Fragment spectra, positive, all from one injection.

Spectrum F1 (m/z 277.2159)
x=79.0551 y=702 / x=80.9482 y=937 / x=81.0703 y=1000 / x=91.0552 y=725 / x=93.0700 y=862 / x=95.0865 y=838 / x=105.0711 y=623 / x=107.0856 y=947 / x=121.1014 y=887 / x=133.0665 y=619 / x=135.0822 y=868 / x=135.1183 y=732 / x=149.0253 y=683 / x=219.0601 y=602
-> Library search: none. Formula: undetermined. Small ions: 121.1014 C9H13+, 107.0856 C8H11+, 81.0703 C6H9+. Retention 4.8 min.

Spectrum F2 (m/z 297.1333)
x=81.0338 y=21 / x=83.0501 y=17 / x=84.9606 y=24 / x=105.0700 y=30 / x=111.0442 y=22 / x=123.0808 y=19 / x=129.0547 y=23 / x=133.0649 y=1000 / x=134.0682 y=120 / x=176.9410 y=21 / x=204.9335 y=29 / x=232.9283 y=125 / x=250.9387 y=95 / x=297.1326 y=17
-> Ion C15H21O6+, likely [M+H]+ of C15H20O6; structure open. Retention 4.6 min.

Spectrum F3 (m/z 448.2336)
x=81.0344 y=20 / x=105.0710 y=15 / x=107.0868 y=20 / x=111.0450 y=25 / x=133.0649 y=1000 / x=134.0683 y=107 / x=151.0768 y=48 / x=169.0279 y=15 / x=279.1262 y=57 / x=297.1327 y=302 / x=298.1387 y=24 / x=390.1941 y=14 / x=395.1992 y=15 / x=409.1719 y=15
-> Ion C24H34NO7+, likely [M+NH4]+ of C24H30O7; structure open. This scan alone may not settle the call. Retention 4.6 min.

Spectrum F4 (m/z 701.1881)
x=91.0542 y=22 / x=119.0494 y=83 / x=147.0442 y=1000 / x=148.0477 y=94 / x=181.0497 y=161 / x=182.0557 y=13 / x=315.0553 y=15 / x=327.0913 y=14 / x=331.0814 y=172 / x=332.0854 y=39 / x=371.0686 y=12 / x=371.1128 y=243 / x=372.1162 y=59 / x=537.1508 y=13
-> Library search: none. Candidate ion formulas, none certain: C25H37N2O21+ (score 0.18, explains 97%). Retention 4.6 min.

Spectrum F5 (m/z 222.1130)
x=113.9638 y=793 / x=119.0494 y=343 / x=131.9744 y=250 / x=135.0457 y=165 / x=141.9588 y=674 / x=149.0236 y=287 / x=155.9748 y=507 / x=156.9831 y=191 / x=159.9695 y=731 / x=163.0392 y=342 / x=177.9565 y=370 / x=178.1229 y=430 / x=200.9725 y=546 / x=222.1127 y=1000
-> Ion formula probably C12H16NO3+. This scan alone may not settle the call. Some main peaks are unassigned, so the spectrum may be mixed. Retention 4.5 min.

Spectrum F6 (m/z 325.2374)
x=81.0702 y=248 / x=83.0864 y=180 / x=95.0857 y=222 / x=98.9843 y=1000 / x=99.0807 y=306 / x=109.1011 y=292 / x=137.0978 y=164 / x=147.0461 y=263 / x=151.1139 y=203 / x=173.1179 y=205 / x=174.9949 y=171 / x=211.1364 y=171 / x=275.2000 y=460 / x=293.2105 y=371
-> Ion C19H33O4+, likely [M+H]+ of C19H32O4; structure open. This scan alone may not settle the call. Retention 4.7 min.

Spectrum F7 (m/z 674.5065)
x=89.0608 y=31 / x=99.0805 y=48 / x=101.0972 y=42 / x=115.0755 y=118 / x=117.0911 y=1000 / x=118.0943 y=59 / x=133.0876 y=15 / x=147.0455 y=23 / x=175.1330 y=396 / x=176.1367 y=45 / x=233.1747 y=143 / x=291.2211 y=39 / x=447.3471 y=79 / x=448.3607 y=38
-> Main product ions: 233.1747 C12H25O4+, 175.1330 C9H19O3+, 117.0911 C6H13O2+, 115.0755 C6H11O2+, 101.0972 C6H13O+, 99.0805 C6H11O+. [M+NH4]+ of C33H68O12, probably PPG (11), CC(O)COC(C)COC(C)COC(C)COC(C)COC(C)COC(C)COC(C)COC(C)COC(C)COC(C)CO. Class: Organooxygen compounds. Retention 4.7 min.
Candidates for C33H68O12 [M+NH4]+, with the chance of each: PPG (11), CC(O)COC(C)COC(C)COC(C)COC(C)COC(C)COC(C)COC(C)COC(C)COC(C)COC(C)CO, p=0.71; other, p=0.29

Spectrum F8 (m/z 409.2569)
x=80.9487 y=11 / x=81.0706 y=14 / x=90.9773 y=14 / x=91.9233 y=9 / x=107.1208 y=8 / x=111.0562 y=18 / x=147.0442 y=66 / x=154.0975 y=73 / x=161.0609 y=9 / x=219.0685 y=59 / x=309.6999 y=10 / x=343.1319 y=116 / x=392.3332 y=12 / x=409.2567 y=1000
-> Ion formula probably C23H37O6+. This scan alone may not settle the call. Retention 4.7 min.

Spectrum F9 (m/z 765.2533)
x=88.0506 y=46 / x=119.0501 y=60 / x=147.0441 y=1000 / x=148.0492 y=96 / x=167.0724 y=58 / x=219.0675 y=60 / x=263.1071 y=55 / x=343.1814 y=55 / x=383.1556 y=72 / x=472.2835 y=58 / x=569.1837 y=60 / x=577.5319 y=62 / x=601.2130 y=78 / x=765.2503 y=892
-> Ion formula probably C41H42NaO13+. This ion alone may not settle the call. Retention 4.6 min.

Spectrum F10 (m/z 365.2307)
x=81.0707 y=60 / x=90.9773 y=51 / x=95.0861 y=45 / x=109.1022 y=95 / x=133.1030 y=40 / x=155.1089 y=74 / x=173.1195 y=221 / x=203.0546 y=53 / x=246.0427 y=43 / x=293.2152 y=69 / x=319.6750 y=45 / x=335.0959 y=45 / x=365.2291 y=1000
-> Ion formula C19H34NaO5+; adduct and structure open. This ion alone may not settle the call. Retention 4.8 min.

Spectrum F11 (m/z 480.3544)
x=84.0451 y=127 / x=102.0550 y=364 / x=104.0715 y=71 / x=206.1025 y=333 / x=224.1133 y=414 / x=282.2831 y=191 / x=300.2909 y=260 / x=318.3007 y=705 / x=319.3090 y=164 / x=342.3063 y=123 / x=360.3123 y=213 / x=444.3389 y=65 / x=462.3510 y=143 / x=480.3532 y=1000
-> Ion C24H50NO8+, likely [M+H]+ of C24H49NO8; structure open. This scan alone may not settle the call. Retention 4.6 min.

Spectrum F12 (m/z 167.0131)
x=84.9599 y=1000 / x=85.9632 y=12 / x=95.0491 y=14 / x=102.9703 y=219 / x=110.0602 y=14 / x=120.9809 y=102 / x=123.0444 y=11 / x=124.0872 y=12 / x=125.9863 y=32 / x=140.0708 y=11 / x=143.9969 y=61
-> Likely inorganic or metal-containing ion. Retention 4.7 min.

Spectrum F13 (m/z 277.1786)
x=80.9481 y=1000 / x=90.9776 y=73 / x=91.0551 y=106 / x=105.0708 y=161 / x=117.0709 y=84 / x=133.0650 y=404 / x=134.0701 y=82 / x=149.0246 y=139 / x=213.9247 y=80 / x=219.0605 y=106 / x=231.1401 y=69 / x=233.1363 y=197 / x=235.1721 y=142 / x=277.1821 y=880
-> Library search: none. Formula: undetermined. Retention 4.6 min.

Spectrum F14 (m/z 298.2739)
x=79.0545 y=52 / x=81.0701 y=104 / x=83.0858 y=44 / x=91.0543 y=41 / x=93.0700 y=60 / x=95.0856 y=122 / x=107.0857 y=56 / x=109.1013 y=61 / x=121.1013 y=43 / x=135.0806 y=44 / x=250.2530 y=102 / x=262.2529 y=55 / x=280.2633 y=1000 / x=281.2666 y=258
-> Peaks explained: 280.2633 C18H34NO+, 95.0856 C7H11+. A weak lead: SPB 18:2;O2, C18H35NO2, [M+H]+. Retention 4.8 min.

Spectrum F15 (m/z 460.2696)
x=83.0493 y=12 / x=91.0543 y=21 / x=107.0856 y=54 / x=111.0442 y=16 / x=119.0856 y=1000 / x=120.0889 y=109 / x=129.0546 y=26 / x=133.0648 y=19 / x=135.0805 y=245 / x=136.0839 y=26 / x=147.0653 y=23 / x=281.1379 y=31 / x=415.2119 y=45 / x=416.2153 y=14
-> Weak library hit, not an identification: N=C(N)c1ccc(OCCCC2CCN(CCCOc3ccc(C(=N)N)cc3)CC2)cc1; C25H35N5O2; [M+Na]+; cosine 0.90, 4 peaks. Formula: undetermined. Small ions: 135.0805 C9H11O+, 119.0856 C9H11+, 107.0856 C8H11+. Retention 4.8 min.

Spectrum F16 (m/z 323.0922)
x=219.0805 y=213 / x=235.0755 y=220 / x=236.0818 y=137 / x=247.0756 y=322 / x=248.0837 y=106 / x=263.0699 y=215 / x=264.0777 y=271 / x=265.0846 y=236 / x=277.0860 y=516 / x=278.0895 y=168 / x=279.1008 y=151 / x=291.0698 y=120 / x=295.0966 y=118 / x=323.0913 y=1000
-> Main product ions: 277.0860 C18H13O3+, 247.0756 C17H11O2+, 235.0755 C16H11O2+. Ion C19H15O5+, likely [M+H]+ of C19H14O5; structure open. Retention 4.8 min.

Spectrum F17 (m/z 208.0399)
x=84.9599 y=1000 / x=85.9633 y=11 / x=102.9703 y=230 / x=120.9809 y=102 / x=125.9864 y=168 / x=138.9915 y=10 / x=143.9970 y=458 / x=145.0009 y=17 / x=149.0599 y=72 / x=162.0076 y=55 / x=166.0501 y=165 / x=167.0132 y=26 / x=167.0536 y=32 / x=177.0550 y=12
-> Likely calcium adduct ion: CaC7H10N3O2+. Retention 4.7 min.

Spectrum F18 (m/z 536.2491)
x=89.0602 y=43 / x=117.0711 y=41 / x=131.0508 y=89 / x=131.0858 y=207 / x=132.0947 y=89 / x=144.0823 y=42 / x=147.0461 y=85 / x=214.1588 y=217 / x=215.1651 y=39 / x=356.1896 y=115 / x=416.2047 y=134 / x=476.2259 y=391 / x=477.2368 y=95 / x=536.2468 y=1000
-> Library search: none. Formula: undetermined. Precursor loses C2H4O2 to 476.2259. Small ions: 131.0858 C10H11+, 89.0602 C4H9O2+. Retention 4.7 min.

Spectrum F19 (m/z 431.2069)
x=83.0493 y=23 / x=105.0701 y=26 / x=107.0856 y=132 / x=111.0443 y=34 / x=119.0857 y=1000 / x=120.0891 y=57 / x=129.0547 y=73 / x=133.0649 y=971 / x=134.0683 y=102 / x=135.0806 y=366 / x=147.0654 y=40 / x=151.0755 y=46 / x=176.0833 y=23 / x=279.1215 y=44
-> Assigned ions: 151.0755 C9H11O2+, 135.0806 C9H11O+, 133.0649 C9H9O+, 129.0547 C6H9O3+, 119.0857 C9H11+, 107.0856 C8H11+. Ion formula probably C24H31O7+. Retention 4.8 min.

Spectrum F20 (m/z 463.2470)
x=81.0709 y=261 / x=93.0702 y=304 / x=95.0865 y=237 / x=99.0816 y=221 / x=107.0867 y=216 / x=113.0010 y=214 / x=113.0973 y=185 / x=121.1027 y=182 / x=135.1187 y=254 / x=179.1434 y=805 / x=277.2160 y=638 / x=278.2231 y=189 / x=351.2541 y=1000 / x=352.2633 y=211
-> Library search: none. Formula: undetermined. Small ions: 93.0702 C7H9+. Retention 4.6 min.

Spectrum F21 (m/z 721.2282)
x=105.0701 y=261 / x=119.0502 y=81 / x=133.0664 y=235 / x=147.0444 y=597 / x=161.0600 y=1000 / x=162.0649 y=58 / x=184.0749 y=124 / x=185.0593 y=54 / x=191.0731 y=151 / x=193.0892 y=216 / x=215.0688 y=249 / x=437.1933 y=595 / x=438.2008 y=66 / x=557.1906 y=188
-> Main product ions: 437.1933 C24H30NaO6+, 161.0600 C10H9O2+, 147.0444 C9H7O2+, 105.0701 C8H9+. [M+Na]+ of C39H38O12; best candidate, uncertain: Dadahol A, COc1cc(C(O)C(COC(=O)C=Cc2ccc(O)cc2)Oc2c(OC)cc(C=CCOC(=O)C=Cc3ccc(O)cc3)cc2OC)ccc1O. Retention 4.8 min.
Candidates for C39H38O12 [M+Na]+, with the chance of each: Dadahol A, COc1cc(C(O)C(COC(=O)C=Cc2ccc(O)cc2)Oc2c(OC)cc(C=CCOC(=O)C=Cc3ccc(O)cc3)cc2OC)ccc1O, p=0.64; COc1cc(C(OC(=O)C=Cc2ccc(O)cc2)C(COC(=O)C=Cc2ccc(O)cc2)Oc2c(OC)cc(C=CCO)cc2OC)ccc1O (in silico), p=0.03; other, p=0.33

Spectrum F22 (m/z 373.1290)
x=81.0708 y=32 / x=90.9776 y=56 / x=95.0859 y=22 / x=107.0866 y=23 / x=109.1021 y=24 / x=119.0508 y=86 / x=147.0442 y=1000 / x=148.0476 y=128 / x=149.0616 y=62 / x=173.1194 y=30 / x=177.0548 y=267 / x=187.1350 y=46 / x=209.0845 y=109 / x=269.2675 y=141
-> Ion formula probably C20H21O7+. This ion alone may not settle the call. Retention 4.8 min.

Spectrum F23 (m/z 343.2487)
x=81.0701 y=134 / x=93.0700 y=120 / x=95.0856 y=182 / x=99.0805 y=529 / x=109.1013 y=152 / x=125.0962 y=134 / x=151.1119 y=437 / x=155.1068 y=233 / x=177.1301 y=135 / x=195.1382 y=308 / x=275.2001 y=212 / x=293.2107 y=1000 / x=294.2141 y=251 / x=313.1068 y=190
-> A weak lead: FA 18:2;O3 methyl ester, C19H34O5, [M+H]+. Retention 4.7 min.

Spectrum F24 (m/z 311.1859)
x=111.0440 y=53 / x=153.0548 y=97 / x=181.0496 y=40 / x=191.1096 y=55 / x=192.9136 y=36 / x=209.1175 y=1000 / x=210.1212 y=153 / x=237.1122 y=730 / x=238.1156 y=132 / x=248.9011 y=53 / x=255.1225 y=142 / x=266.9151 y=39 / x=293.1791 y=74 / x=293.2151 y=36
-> Assigned ions: 255.1225 C13H19O5+, 237.1122 C13H17O4+, 209.1175 C12H17O3+, 153.0548 C8H9O3+. Ion C17H27O5+, likely [M+H]+ of C17H26O5; structure open. Retention 4.5 min.

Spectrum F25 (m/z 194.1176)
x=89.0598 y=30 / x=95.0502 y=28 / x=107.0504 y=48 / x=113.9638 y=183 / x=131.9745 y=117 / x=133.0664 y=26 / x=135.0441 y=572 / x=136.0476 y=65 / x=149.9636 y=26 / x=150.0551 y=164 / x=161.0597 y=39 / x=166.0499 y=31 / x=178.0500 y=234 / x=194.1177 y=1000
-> Peaks explained: 150.0551 C8H8NO2+, 135.0441 C8H7O2+, 95.0502 C6H7O+. Ion C11H16NO2+, likely [M+H]+ of C11H15NO2; structure open. Retention 4.8 min.

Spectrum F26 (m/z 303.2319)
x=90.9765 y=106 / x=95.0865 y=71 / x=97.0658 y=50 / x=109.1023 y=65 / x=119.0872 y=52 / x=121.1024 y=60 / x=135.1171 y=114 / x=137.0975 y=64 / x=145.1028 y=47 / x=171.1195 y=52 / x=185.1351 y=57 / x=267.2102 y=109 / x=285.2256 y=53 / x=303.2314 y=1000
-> Main product ions: 267.2102 C20H27+, 135.1171 C10H15+, 97.0658 C6H9O+, 95.0865 C7H11+. Ion formula C20H31O2+; adduct and structure open. Retention 4.5 min.

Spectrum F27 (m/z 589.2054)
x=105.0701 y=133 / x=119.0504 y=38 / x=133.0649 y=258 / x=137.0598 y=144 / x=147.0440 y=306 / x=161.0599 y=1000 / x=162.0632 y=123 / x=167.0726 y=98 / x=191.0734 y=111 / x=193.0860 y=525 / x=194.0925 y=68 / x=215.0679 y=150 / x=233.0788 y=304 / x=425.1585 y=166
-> Fragments: 193.0860 C11H13O3+, 161.0599 C10H9O2+, 147.0440 C9H7O2+. Ion formula probably C31H34NaO10+. Retention 4.6 min.

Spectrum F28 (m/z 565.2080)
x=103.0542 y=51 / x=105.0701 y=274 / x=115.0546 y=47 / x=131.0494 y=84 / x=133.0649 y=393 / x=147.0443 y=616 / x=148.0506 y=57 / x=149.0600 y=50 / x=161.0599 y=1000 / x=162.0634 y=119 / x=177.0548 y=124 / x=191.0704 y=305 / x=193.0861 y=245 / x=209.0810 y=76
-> Peaks explained: 161.0599 C10H9O2+, 147.0443 C9H7O2+, 133.0649 C9H9O+. Ion formula probably C31H33O10+. Retention 4.8 min.
Candidates, with the chance of each: COc1cc(C(O)C(C)Oc2c(OC)cc(C=CCOC(=O)C=Cc3ccc(O)cc3)cc2OC)cc2c1OCO2 as [M+H]+ (in silico), p=0.08; COc1cc(C(O)C(COC(=O)C=Cc2ccc(O)cc2)Oc2c(OC)cc(C=CCO)cc2OC)cc(OC)c1O as [M+H-H2O]+ (in silico), p=0.03; other, p=0.89

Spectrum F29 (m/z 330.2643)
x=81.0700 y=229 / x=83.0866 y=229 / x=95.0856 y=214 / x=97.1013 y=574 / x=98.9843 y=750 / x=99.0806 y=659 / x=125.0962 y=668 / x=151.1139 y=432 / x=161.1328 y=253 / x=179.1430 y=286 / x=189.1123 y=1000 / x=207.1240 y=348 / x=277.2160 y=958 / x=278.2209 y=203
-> Peaks explained: 277.2160 C18H29O2+, 189.1123 C9H17O4+, 125.0962 C8H13O+, 99.0806 C6H11O+. Ion C18H36NO4+, likely [M+NH4]+ of C18H32O4; structure open. Retention 4.7 min.

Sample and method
Organism: Zea mays with Bacillus subtilis
MS platform: Q-Exactive
Study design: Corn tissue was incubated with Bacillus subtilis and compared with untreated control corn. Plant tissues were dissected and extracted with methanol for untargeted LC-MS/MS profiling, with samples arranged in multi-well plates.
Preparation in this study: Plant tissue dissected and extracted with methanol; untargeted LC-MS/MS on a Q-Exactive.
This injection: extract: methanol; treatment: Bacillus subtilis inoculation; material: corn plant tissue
Dataset: Corn-Bacillus Interaction V
Keywords: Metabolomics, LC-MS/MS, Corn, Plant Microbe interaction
